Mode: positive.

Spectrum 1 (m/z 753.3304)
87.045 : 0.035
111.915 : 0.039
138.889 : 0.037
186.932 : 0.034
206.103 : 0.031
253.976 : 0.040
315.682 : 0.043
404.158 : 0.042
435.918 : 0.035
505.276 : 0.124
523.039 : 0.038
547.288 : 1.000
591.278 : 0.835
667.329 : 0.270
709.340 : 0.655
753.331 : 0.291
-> Ion C35H54NaO16+, likely [M+Na]+ of C35H54O16; structure open. Elutes at 643 s.
Assigned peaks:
753.331: C35H54NaO16+ precursor
591.278: C31H43O11+
547.288: C30H43O9+
505.276: C26H42NaO8+

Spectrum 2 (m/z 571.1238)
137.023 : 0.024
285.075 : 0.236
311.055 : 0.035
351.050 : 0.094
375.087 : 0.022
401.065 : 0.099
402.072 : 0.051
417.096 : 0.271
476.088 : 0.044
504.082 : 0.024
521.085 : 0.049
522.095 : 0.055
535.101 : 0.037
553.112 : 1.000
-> Ion C31H23O11+, likely [M+H]+ of C31H22O11; structure open. Elutes at 646 s.
Assigned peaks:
553.112: C31H21O10+
521.085: C30H17O9+
417.096: C24H17O7+
351.050: C19H11O7+
285.075: C16H13O5+

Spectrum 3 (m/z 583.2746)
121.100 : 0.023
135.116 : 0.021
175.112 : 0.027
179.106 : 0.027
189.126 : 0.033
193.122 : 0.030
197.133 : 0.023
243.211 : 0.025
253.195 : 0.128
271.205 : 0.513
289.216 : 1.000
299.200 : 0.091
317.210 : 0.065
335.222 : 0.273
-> Ion C29H43O12+, likely [M+H]+ of C29H42O12; structure open. Elutes at 652 s.
Assigned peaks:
317.210: C20H29O3+
299.200: C20H27O2+
289.216: C19H29O2+
271.205: C19H27O+
253.195: C19H25+

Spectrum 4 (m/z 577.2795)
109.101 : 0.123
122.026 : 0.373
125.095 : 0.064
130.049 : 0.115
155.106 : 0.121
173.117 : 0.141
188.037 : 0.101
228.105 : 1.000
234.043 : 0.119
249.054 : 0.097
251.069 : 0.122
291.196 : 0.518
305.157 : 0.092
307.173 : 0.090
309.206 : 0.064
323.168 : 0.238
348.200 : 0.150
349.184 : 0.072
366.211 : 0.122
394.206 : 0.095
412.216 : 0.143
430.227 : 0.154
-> By mass alone: 173.117 C9H17O3+, 155.106 C9H15O2+, 130.049 C5H8NO3+, 125.095 C8H13O+, 109.101 C8H13+. Formula: undetermined. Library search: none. Elutes at 644 s.

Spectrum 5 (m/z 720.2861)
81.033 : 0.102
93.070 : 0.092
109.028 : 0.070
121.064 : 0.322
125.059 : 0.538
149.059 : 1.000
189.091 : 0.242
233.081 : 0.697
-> Best ion formula, uncertain: C33H47NNaO15+. Another ion of the same compound would help confirm this. Elutes at 642 s.
Assigned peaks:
233.081: C13H13O4+
189.091: C12H13O2+
149.059: C9H9O2+
125.059: C7H9O2+
121.064: C8H9O+
109.028: C6H5O2+
93.070: C7H9+
81.033: C5H5O+

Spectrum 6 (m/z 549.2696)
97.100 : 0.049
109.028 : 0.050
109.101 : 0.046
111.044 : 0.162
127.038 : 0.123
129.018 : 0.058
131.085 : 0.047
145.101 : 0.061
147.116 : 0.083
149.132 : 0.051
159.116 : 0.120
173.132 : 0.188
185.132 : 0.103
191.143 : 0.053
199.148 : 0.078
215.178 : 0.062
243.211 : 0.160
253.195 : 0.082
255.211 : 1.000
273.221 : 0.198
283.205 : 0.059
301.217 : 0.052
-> Best ion formula, uncertain: C29H41O10+. Elutes at 650 s.
Assigned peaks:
283.205: C20H27O+
273.221: C19H29O+
255.211: C19H27+
253.195: C19H25+
243.211: C18H27+
215.178: C16H23+
199.148: C15H19+
191.143: C13H19O+
185.132: C14H17+
173.132: C13H17+
159.116: C12H15+
149.132: C11H17+
147.116: C11H15+
145.101: C11H13+
131.085: C10H11+
129.018: C5H5O4+
127.038: C6H7O3+
111.044: C6H7O2+
109.101: C8H13+
109.028: C6H5O2+
97.100: C7H13+

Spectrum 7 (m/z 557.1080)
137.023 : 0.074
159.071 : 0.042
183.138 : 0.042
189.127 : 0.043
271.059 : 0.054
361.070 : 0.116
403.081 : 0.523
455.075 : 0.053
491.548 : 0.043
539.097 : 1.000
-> Ion C30H21O11+, likely [M+H]+ of C30H20O11; structure open. Elutes at 651 s.

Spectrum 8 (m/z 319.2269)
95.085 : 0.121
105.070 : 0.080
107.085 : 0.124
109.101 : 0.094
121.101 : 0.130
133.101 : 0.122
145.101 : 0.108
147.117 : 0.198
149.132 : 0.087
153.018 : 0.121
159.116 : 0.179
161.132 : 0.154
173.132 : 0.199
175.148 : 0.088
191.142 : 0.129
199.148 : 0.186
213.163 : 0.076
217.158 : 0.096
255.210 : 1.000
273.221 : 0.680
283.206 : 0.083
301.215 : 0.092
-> Ion C20H31O3+, likely [M+H]+ of C20H30O3; structure open. Elutes at 650 s.
Possible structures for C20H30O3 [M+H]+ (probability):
Isosteviol, CC12CCC3C(CCC4C(C)(C(=O)O)CCCC34C)(CC1=O)C2, p=0.12
Steviol, C=C1CC23CCC4C(C)(C(=O)O)CCCC4(C)C2CCC1(O)C3, p=0.04
none of these, p=0.84
Assigned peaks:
301.215: C20H29O2+
273.221: C19H29O+
255.210: C19H27+
217.158: C15H21O+
213.163: C16H21+
199.148: C15H19+
191.142: C13H19O+
175.148: C13H19+
173.132: C13H17+
161.132: C12H17+
159.116: C12H15+
149.132: C11H17+
147.117: C11H15+
145.101: C11H13+
133.101: C10H13+
121.101: C9H13+
109.101: C8H13+
107.085: C8H11+
105.070: C8H9+
95.085: C7H11+

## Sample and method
Organism or sample type: Sorghum bicolor
Acquired on: Orbitrap Fusion
Sample metadata: material: root; method: HSS T3 reversed-phase LC, positive ESI, Orbitrap Fusion; strain: accession PI29
Title: Sorghum Root Metabolomics
